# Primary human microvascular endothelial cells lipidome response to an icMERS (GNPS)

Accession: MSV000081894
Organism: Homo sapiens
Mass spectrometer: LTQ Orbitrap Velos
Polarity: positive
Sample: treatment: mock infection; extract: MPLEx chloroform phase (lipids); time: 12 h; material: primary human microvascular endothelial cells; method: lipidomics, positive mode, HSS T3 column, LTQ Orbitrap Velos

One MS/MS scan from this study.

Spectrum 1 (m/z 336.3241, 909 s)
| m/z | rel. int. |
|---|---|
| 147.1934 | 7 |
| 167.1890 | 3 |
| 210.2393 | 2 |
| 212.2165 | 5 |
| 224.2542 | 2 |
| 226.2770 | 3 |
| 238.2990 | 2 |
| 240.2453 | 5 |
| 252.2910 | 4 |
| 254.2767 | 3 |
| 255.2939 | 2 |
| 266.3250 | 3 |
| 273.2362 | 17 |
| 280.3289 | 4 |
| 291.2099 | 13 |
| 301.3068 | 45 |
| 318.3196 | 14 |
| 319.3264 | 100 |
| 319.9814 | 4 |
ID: Composition C22H42NO+; not identified further. A better scan would help confirm this.
